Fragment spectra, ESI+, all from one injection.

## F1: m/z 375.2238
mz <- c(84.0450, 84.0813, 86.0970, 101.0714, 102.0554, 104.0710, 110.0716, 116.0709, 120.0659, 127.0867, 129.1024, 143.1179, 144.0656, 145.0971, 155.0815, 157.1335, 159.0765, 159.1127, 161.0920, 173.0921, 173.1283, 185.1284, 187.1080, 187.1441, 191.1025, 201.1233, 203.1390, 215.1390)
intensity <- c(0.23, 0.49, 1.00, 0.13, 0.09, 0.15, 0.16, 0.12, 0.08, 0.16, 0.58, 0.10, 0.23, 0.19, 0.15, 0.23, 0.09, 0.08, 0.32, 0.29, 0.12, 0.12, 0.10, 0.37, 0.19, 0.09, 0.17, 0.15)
annotation <- c("C4H6NO+", "C5H10N+", "C5H12N+", "C4H9N2O+", "C4H8NO2+", "C4H10NO2+", "C5H8N3+", "C5H10NO2+", NA, "C6H11N2O+", NA, "C7H15N2O+", "C6H10NO3+", "C6H13N2O2+", "C7H11N2O2+", "C8H17N2O+", "C6H11N2O3+", "C7H15N2O2+", "C6H13N2O3+", "C7H13N2O3+", "C8H17N2O2+", "C9H17N2O2+", "C8H15N2O3+", "C9H19N2O2+", "C7H15N2O4+", "C9H17N2O3+", "C9H19N2O3+", "C10H19N2O3+")
Annotation?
Best ion formula, uncertain: C16H31N4O6+. Confidence 0.81. Observed at 2.1 min.

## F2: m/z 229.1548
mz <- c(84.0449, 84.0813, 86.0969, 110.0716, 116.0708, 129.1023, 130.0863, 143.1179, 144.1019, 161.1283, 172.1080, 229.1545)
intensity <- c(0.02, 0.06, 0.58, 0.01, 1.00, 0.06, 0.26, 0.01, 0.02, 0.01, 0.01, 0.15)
annotation <- c(NA, "C5H10N+", "C5H12N+", NA, "C5H10NO2+", NA, "C6H12NO2+", NA, NA, NA, NA, "C11H21N2O3+ precursor")
What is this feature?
Tentatively H-Ile-Pro-OH, CCC(C)C(N)C(=O)N1CCCC1C(=O)O or a related isomer (C11H20N2O3, [M+H]+). Likely class: Carboxylic acids and derivatives. Confidence 0.51. Observed at 2.1 min.
Chance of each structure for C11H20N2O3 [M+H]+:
  H-Ile-Pro-OH, CCC(C)C(N)C(=O)N1CCCC1C(=O)O: 18%
  Leucylproline, CC(C)CC(N)C(=O)N1CCCC1C(=O)O: 14%
  none of these: 68%

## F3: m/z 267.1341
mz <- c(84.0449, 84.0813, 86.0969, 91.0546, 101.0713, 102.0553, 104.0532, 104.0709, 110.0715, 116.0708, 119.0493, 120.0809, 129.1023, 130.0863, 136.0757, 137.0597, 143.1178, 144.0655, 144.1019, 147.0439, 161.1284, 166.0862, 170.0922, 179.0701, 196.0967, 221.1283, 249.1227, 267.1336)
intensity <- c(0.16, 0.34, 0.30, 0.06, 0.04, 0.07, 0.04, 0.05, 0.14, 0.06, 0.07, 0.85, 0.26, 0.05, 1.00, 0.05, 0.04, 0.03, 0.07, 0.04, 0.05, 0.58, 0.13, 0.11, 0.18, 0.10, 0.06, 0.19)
annotation <- c("C4H6NO+", "C5H10N+", "C5H12N+", "C7H7+", "C4H9N2O+", "C4H8NO2+", NA, "C4H10NO2+", NA, "C5H10NO2+", "C8H7O+", NA, NA, "C6H12NO2+", "C8H10NO+", "C8H9O2+", "C7H15N2O+", NA, "C7H14NO2+", NA, NA, "C9H12NO2+", NA, "C10H11O3+", "C10H14NO3+", "C12H17N2O2+", "C13H17N2O3+", "C13H19N2O4+ precursor")
Annotation?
Likely H-Thr-Phe-OH, CC(O)C(N)C(=O)NC(Cc1ccccc1)C(=O)O or a close isomer (C13H18N2O4, [M+H]+). Confidence 0.71. Observed at 2.1 min.
Chance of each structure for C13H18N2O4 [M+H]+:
  H-Thr-Phe-OH, CC(O)C(N)C(=O)NC(Cc1ccccc1)C(=O)O: 28%
  none of these: 72%

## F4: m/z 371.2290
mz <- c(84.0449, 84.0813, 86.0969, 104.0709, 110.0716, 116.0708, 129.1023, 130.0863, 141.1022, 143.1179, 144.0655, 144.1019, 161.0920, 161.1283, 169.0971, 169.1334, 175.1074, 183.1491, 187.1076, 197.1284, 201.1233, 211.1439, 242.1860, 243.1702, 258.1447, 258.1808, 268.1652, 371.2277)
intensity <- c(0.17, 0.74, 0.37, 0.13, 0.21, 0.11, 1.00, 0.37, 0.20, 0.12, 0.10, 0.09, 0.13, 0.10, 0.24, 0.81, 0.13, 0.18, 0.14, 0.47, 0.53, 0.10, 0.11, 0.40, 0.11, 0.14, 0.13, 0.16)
annotation <- c("C4H6NO+", "C5H10N+", "C5H12N+", "C4H10NO2+", "C5H8N3+", "C5H10NO2+", NA, "C6H12NO2+", "C7H13N2O+", "C7H15N2O+", "C6H10NO3+", "C7H14NO2+", "C6H13N2O3+", "C7H17N2O2+", "C8H13N2O2+", "C9H17N2O+", "C7H15N2O3+", "C10H19N2O+", "C8H15N2O3+", "C10H17N2O2+", "C9H17N2O3+", "C11H19N2O2+", "C12H24N3O2+", "C12H23N2O3+", "C11H20N3O4+", "C12H24N3O3+", "C13H22N3O3+", "C17H31N4O5+ precursor")
What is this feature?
Best ion formula, uncertain: C17H31N4O5+. Confidence 0.54. Observed at 2.1 min.

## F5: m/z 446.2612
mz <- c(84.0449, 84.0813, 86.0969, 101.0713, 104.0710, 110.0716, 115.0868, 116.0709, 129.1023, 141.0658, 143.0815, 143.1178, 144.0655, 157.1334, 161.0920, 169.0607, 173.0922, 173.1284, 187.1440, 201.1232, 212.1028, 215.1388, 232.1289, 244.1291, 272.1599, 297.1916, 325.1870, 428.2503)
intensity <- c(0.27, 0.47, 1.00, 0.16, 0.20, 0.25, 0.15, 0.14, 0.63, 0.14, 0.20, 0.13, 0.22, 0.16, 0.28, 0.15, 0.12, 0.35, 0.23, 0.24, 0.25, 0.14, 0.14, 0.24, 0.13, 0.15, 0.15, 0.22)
annotation <- c("C4H6NO+", "C5H10N+", "C5H12N+", "C4H9N2O+", "C4H10NO2+", "C5H8N3+", "C5H11N2O+", "C5H10NO2+", NA, "C6H9N2O2+", "C6H11N2O2+", "C7H15N2O+", "C6H10NO3+", "C8H17N2O+", "C6H13N2O3+", "C7H9N2O3+", "C7H13N2O3+", "C8H17N2O2+", "C9H19N2O2+", "C9H17N2O3+", "C9H14N3O3+", "C10H19N2O3+", "C9H18N3O4+", "C10H18N3O4+", "C12H22N3O4+", NA, "C15H25N4O4+", "C19H34N5O6+")
What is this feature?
Best ion formula, uncertain: C19H36N5O7+. Confidence 0.57. Observed at 2.1 min.

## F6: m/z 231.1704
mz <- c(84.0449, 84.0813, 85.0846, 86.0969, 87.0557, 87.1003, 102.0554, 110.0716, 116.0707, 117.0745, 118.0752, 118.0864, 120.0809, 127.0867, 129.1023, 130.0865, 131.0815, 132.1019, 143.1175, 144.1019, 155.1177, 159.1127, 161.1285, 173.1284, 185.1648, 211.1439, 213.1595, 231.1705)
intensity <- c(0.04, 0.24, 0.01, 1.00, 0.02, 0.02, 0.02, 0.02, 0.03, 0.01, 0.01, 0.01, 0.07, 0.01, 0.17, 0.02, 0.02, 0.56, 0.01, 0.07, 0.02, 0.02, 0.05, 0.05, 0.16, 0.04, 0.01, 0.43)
annotation <- c(NA, "C5H10N+", NA, "C5H12N+", NA, NA, NA, NA, NA, NA, NA, NA, NA, NA, NA, NA, NA, "C6H14NO2+", NA, "C7H14NO2+", NA, NA, "C7H17N2O2+", "C8H17N2O2+", "C10H21N2O+", NA, NA, "C11H23N2O3+ precursor")
What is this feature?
Likely formula C11H22N2O3 ([M+H]+, ion C11H23N2O3+). Confidence 0.96. Observed at 2.1 min.
Chance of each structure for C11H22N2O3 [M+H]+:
  Valylleucine, CC(C)CC(NC(=O)C(N)C(C)C)C(=O)O: 25%
  ValylIsoleucine, CCC(C)C(NC(=O)C(N)C(C)C)C(=O)O: 11%
  Leucylvaline, CC(C)CC(N)C(=O)NC(C(=O)O)C(C)C: 4%
  none of these: 60%

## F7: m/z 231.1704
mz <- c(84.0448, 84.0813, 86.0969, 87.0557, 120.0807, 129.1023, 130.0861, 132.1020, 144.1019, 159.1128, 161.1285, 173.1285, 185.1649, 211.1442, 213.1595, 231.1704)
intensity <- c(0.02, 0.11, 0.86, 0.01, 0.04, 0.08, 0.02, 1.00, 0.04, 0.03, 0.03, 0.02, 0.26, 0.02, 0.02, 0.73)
annotation <- c(NA, "C5H10N+", "C5H12N+", NA, NA, NA, NA, "C6H14NO2+", "C7H14NO2+", NA, NA, NA, "C10H21N2O+", NA, NA, "C11H23N2O3+ precursor")
Which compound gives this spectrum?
Likely formula C11H22N2O3 ([M+H]+, ion C11H23N2O3+). Likely class: Carboxylic acids and derivatives. Confidence 0.99. Observed at 2.3 min.
Chance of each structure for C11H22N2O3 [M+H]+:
  Valylleucine, CC(C)CC(NC(=O)C(N)C(C)C)C(=O)O: 25%
  ValylIsoleucine, CCC(C)C(NC(=O)C(N)C(C)C)C(=O)O: 11%
  Leucylvaline, CC(C)CC(N)C(=O)NC(C(=O)O)C(C)C: 4%
  none of these: 60%

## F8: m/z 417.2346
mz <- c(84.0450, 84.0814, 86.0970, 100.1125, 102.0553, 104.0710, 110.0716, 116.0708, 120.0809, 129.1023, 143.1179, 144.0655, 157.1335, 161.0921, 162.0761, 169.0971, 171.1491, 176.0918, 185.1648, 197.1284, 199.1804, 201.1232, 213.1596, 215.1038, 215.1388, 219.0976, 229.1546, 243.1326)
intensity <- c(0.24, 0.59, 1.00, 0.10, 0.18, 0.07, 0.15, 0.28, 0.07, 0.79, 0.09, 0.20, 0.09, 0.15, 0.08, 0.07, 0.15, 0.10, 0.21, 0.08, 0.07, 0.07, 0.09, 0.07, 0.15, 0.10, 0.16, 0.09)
annotation <- c("C4H6NO+", "C5H10N+", "C5H12N+", "C6H14N+", "C4H8NO2+", "C4H10NO2+", "C5H8N3+", "C5H10NO2+", NA, NA, "C7H15N2O+", "C6H10NO3+", "C8H17N2O+", "C6H13N2O3+", "C6H12NO4+", "C8H13N2O2+", "C9H19N2O+", "C7H14NO4+", "C10H21N2O+", "C10H17N2O2+", "C11H23N2O+", "C9H17N2O3+", "C11H21N2O2+", "C9H15N2O4+", "C10H19N2O3+", "C8H15N2O5+", "C11H21N2O3+", NA)
Which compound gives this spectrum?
Best ion formula, uncertain: C18H33N4O7+. Confidence 0.59. Observed at 2.4 min.

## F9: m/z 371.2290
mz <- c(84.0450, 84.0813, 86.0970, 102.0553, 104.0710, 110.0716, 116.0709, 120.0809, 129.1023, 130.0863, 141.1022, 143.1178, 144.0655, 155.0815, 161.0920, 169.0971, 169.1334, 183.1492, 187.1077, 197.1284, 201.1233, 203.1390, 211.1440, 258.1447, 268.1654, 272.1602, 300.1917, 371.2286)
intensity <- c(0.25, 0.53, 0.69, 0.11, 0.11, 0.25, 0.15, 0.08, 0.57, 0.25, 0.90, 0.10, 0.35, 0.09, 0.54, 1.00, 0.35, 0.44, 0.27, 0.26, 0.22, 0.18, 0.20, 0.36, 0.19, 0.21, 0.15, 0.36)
annotation <- c("C4H6NO+", "C5H10N+", "C5H12N+", "C4H8NO2+", "C4H10NO2+", "C5H8N3+", "C5H10NO2+", NA, NA, "C6H12NO2+", "C7H13N2O+", "C7H15N2O+", "C6H10NO3+", "C7H11N2O2+", "C6H13N2O3+", "C8H13N2O2+", "C9H17N2O+", "C10H19N2O+", "C8H15N2O3+", "C10H17N2O2+", "C9H17N2O3+", "C9H19N2O3+", "C11H19N2O2+", "C11H20N3O4+", "C13H22N3O3+", "C12H22N3O4+", "C14H26N3O4+", "C17H31N4O5+ precursor")
What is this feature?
Best ion formula, uncertain: C17H31N4O5+. Confidence 0.59. Observed at 2.4 min.

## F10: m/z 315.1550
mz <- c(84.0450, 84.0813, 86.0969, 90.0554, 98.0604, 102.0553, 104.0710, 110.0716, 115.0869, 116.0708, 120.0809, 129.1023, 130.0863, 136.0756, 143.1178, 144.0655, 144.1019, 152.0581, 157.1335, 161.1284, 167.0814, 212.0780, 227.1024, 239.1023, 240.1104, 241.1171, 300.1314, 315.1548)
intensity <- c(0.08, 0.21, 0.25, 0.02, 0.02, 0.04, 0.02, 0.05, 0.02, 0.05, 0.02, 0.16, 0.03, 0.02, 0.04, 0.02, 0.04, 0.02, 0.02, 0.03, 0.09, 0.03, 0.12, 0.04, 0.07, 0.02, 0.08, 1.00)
annotation <- c("C4H6NO+", "C5H10N+", "C5H12N+", "C3H8NO2+", "C5H8NO+", "C4H8NO2+", "C4H10NO2+", NA, "C5H11N2O+", "C5H10NO2+", NA, NA, "C6H12NO2+", "C8H10NO+", "C7H15N2O+", "C6H10NO3+", "C7H14NO2+", NA, "C8H17N2O+", "C7H17N2O2+", "C8H11N2O2+", NA, "C10H15N2O4+", "C11H15N2O4+", "C11H16N2O4+•", NA, "C13H20N2O6+•", "C14H23N2O6+ precursor")
Best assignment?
Best ion formula, uncertain: C14H23N2O6+. Confidence 0.58. Observed at 2.4 min.

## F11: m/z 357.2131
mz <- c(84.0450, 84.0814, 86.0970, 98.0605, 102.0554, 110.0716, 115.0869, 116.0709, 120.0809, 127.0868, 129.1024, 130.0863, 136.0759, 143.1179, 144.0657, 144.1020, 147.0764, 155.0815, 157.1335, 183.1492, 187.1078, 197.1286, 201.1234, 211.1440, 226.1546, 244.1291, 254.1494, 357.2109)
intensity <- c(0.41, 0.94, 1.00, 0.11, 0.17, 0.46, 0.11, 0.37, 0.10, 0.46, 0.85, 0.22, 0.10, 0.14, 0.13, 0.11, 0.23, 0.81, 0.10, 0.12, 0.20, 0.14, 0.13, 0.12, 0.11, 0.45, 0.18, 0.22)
annotation <- c("C4H6NO+", "C5H10N+", "C5H12N+", "C5H8NO+", "C4H8NO2+", "C5H8N3+", "C5H11N2O+", "C5H10NO2+", NA, "C6H11N2O+", NA, "C6H12NO2+", "C8H10NO+", "C7H15N2O+", "C6H10NO3+", "C7H14NO2+", "C5H11N2O3+", "C7H11N2O2+", "C8H17N2O+", "C10H19N2O+", "C8H15N2O3+", "C10H17N2O2+", "C9H17N2O3+", "C11H19N2O2+", "C11H20N3O2+", "C10H18N3O4+", "C12H20N3O3+", "C16H29N4O5+ precursor")
Identity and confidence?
Likely formula C16H28N4O5 ([M+H]+, ion C16H29N4O5+). Confidence 0.87. Observed at 2.5 min.

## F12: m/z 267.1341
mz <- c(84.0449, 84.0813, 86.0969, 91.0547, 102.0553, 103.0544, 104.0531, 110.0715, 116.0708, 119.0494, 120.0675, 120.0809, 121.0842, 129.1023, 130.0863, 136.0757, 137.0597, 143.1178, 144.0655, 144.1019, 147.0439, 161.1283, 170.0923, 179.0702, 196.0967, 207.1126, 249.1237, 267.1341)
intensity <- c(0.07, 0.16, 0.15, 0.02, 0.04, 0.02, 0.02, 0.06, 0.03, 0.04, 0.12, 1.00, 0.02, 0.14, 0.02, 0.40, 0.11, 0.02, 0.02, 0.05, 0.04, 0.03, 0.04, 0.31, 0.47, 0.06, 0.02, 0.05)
annotation <- c("C4H6NO+", "C5H10N+", "C5H12N+", NA, "C4H8NO2+", NA, NA, NA, NA, NA, NA, NA, NA, NA, NA, "C8H10NO+", "C8H9O2+", NA, NA, "C7H14NO2+", "C9H7O2+", NA, NA, "C10H11O3+", "C10H14NO3+", "C11H15N2O2+", NA, "C13H19N2O4+ precursor")
What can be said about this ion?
Tentatively H-Thr-Phe-OH, CC(O)C(N)C(=O)NC(Cc1ccccc1)C(=O)O or a related isomer (C13H18N2O4, [M+H]+). Confidence 0.66. Observed at 2.5 min.
Chance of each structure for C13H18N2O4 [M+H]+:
  H-Thr-Phe-OH, CC(O)C(N)C(=O)NC(Cc1ccccc1)C(=O)O: 21%
  none of these: 79%

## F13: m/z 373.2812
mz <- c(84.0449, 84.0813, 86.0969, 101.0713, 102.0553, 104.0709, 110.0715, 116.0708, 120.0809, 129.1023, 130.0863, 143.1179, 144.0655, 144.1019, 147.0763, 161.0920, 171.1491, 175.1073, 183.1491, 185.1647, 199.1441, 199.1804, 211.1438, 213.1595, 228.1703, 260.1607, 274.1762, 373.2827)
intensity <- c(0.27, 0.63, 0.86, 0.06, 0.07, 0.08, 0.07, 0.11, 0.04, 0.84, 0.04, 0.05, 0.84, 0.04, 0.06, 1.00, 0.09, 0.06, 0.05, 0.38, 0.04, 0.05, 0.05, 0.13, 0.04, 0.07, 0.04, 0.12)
annotation <- c("C4H6NO+", "C5H10N+", "C5H12N+", "C4H9N2O+", "C4H8NO2+", "C4H10NO2+", "C5H8N3+", "C5H10NO2+", NA, NA, "C6H12NO2+", "C7H15N2O+", "C6H10NO3+", NA, "C5H11N2O3+", "C6H13N2O3+", "C9H19N2O+", "C7H15N2O3+", "C10H19N2O+", "C10H21N2O+", "C10H19N2O2+", "C11H23N2O+", "C11H19N2O2+", "C11H21N2O2+", NA, "C11H22N3O4+", NA, "C18H37N4O4+ precursor")
What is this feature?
Tentatively Leu-Lys-Leu, CC(C)CC(N)C(=O)NC(CCCCN)C(=O)NC(CC(C)C)C(=O)O or a related isomer (C18H36N4O4, [M+H]+). Confidence 0.51. Observed at 2.5 min.

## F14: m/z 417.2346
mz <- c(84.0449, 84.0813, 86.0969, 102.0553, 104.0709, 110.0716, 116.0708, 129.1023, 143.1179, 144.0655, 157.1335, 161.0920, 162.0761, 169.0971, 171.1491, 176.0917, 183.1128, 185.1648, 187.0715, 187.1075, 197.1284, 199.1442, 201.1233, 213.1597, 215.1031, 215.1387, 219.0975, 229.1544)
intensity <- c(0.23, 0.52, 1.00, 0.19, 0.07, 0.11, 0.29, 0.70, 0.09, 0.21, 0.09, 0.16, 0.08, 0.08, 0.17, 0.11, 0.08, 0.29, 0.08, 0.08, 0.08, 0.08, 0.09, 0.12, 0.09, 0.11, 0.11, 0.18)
annotation <- c("C4H6NO+", "C5H10N+", "C5H12N+", "C4H8NO2+", "C4H10NO2+", "C5H8N3+", "C5H10NO2+", NA, "C7H15N2O+", "C6H10NO3+", "C8H17N2O+", "C6H13N2O3+", "C6H12NO4+", "C8H13N2O2+", "C9H19N2O+", "C7H14NO4+", "C9H15N2O2+", "C10H21N2O+", "C7H11N2O4+", "C8H15N2O3+", "C10H17N2O2+", "C10H19N2O2+", "C9H17N2O3+", "C11H21N2O2+", "C9H15N2O4+", "C10H19N2O3+", "C8H15N2O5+", "C11H21N2O3+")
Which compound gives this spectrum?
Best ion formula, uncertain: C18H33N4O7+. Confidence 0.59. Observed at 2.5 min.

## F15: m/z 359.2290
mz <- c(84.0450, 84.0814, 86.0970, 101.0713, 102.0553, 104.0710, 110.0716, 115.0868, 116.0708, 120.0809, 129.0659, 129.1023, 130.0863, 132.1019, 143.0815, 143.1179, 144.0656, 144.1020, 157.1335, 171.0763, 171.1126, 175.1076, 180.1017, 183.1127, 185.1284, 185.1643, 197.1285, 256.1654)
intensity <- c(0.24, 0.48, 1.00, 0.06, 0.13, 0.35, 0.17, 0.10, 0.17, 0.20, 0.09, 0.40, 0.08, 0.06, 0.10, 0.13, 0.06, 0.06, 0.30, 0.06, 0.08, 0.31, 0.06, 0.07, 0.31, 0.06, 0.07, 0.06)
annotation <- c("C4H6NO+", "C5H10N+", "C5H12N+", "C4H9N2O+", "C4H8NO2+", "C4H10NO2+", "C5H8N3+", "C5H11N2O+", "C5H10NO2+", NA, "C5H9N2O2+", NA, "C6H12NO2+", "C6H14NO2+", "C6H11N2O2+", "C7H15N2O+", "C6H10NO3+", "C7H14NO2+", "C8H17N2O+", "C7H11N2O3+", "C8H15N2O2+", "C7H15N2O3+", "C10H14NO2+", "C9H15N2O2+", "C9H17N2O2+", "C10H21N2O+", "C10H17N2O2+", "C12H22N3O3+")
Annotation?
Likely formula C16H30N4O5 ([M+H]+, ion C16H31N4O5+). Confidence 0.87. Observed at 2.6 min.

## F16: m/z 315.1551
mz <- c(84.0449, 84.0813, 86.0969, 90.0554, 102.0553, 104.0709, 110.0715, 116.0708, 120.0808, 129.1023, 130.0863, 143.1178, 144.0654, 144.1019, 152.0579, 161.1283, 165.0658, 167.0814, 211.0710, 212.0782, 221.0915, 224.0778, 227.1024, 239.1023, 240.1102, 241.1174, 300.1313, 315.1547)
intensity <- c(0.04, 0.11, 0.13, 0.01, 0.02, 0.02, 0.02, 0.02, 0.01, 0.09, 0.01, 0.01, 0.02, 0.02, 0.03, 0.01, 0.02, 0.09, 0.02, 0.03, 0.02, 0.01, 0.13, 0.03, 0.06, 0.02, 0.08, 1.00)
annotation <- c("C4H6NO+", "C5H10N+", "C5H12N+", "C3H8NO2+", "C4H8NO2+", "C4H10NO2+", NA, "C5H10NO2+", NA, NA, "C6H12NO2+", "C7H15N2O+", "C6H10NO3+", "C7H14NO2+", "C7H8N2O2+•", "C7H17N2O2+", "C8H9N2O2+", "C8H11N2O2+", "C9H11N2O4+", NA, "C11H13N2O3+", NA, "C10H15N2O4+", "C11H15N2O4+", "C11H16N2O4+•", NA, "C13H20N2O6+•", "C14H23N2O6+ precursor")
What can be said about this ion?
Best ion formula, uncertain: C14H23N2O6+. Confidence 0.58. Observed at 2.7 min.

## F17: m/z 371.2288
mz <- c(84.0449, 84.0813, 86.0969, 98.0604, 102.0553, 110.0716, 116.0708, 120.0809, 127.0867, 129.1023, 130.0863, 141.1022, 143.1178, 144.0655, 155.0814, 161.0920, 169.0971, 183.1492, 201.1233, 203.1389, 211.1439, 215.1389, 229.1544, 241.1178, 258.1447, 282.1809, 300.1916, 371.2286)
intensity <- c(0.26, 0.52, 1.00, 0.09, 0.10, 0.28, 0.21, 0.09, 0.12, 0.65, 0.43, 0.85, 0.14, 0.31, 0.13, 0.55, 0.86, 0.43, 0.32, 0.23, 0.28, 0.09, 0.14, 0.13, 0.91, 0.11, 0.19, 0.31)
annotation <- c("C4H6NO+", "C5H10N+", "C5H12N+", "C5H8NO+", "C4H8NO2+", "C5H8N3+", "C5H10NO2+", NA, "C6H11N2O+", NA, "C6H12NO2+", "C7H13N2O+", "C7H15N2O+", "C6H10NO3+", "C7H11N2O2+", "C6H13N2O3+", "C8H13N2O2+", "C10H19N2O+", "C9H17N2O3+", "C9H19N2O3+", "C11H19N2O2+", "C10H19N2O3+", "C11H21N2O3+", "C11H17N2O4+", "C11H20N3O4+", "C14H24N3O3+", "C14H26N3O4+", "C17H31N4O5+ precursor")
What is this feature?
Best ion formula, uncertain: C17H31N4O5+. Confidence 0.59. Observed at 2.7 min.

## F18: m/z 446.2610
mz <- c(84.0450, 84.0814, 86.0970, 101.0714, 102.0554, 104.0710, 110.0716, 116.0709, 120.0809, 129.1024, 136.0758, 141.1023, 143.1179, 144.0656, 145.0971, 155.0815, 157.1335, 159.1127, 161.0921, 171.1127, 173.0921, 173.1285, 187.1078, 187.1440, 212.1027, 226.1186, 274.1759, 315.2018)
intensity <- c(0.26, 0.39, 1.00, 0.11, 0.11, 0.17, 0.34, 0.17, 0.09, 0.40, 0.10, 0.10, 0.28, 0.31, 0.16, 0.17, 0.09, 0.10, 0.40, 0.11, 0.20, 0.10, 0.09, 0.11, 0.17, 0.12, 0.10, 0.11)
annotation <- c("C4H6NO+", "C5H10N+", "C5H12N+", "C4H9N2O+", "C4H8NO2+", "C4H10NO2+", "C5H8N3+", "C5H10NO2+", NA, NA, "C8H10NO+", "C7H13N2O+", "C7H15N2O+", "C6H10NO3+", "C6H13N2O2+", "C7H11N2O2+", "C8H17N2O+", "C7H15N2O2+", "C6H13N2O3+", "C8H15N2O2+", "C7H13N2O3+", "C8H17N2O2+", "C8H15N2O3+", "C9H19N2O2+", "C9H14N3O3+", "C10H16N3O3+", "C12H24N3O4+", NA)
Identity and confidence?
Best ion formula, uncertain: C19H36N5O7+. This ion alone may not settle the call. Confidence 0.64. Observed at 2.7 min.

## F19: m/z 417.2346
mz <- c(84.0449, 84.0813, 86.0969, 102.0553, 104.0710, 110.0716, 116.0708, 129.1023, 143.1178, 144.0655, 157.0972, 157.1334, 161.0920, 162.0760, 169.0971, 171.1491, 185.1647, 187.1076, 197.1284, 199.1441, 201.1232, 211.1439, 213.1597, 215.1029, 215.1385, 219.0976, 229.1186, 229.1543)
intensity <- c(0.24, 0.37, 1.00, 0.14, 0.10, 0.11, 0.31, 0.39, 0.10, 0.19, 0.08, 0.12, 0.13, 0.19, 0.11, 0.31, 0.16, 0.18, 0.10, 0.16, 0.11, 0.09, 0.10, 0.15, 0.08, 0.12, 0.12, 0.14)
annotation <- c("C4H6NO+", "C5H10N+", "C5H12N+", "C4H8NO2+", "C4H10NO2+", "C5H8N3+", "C5H10NO2+", NA, "C7H15N2O+", "C6H10NO3+", "C7H13N2O2+", "C8H17N2O+", "C6H13N2O3+", "C6H12NO4+", "C8H13N2O2+", "C9H19N2O+", "C10H21N2O+", "C8H15N2O3+", "C10H17N2O2+", "C10H19N2O2+", "C9H17N2O3+", "C11H19N2O2+", "C11H21N2O2+", "C9H15N2O4+", "C10H19N2O3+", "C8H15N2O5+", "C10H17N2O4+", "C11H21N2O3+")
Identity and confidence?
Best ion formula, uncertain: C18H33N4O7+. Confidence 0.59. Observed at 2.8 min.

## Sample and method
Species named by the depositors: Lingulodinium
MS platform: Q Exactive
Sample: setting: coastal pier, red tide bloom; method: positive mode; material: seawater dissolved organic matter (PPL extracted)
Dataset: Environmental Metabolomics from Red Tide, Spring 2020 at Scripps Pier (San Diego, Southern California), TOM + SSA
Repository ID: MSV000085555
